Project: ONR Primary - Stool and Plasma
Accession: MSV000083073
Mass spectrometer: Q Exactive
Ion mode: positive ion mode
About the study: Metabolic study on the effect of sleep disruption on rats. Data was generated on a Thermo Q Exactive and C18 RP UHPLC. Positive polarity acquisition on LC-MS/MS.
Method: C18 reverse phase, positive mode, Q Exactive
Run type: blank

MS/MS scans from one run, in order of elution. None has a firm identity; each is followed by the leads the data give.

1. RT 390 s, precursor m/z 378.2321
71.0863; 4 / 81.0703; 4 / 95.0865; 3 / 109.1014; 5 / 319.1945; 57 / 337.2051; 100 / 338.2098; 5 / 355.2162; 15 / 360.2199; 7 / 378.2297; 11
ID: Low-mass fragments fit 109.1014 C8H13+. Ranked ion formulas (unconfirmed): C18H36NO5S+ 0.13.

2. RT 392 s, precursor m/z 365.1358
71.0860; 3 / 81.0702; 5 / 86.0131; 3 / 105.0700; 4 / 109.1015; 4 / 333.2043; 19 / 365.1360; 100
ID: Low-mass fragments fit 109.1015 C8H13+, 105.0700 C8H9+, 81.0702 C6H9+, 71.0860 C5H11+.

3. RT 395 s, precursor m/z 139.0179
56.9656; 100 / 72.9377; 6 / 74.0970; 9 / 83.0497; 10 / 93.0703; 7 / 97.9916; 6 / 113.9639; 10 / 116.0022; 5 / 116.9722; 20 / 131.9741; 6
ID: Likely inorganic or metal-containing ion.

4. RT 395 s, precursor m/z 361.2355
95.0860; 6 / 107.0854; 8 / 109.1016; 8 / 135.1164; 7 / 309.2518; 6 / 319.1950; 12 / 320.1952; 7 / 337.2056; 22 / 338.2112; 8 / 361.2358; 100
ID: Low-mass fragments fit 109.1016 C8H13+, 107.0854 C8H11+, 95.0860 C7H11+.

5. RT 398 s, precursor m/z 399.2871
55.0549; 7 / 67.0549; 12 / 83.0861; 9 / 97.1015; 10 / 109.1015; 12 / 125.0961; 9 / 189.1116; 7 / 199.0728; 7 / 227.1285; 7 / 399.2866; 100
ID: Low-mass fragments fit 125.0961 C8H13O+, 109.1015 C8H13+, 97.1015 C7H13+, 83.0861 C6H11+, 67.0549 C5H7+, 55.0549 C4H7+. Ranked ion formulas (unconfirmed): C24H40NaO3+ 0.36.

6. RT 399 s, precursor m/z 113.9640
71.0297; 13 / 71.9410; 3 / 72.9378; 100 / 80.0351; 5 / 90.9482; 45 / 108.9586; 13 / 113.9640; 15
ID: Likely iron adduct ion: FeC2H4NO+.

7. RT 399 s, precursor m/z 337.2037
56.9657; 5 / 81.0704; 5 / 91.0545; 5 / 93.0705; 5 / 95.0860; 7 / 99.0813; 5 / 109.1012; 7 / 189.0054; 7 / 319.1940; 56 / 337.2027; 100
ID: Mass differences fit H2O to 319.1940. Low-mass fragments fit 109.1012 C8H13+, 95.0860 C7H11+, 93.0705 C7H9+, 91.0545 C7H7+, 81.0704 C6H9+. Ranked ion formulas (unconfirmed): C19H30ClN2O+ 0.44; C18H30N2O2P+ 0.09.

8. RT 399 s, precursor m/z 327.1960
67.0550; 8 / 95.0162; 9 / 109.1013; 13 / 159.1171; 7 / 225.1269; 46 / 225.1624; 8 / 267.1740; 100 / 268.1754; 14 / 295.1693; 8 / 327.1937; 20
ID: Ion formula C21H27O3+; adduct and structure open.
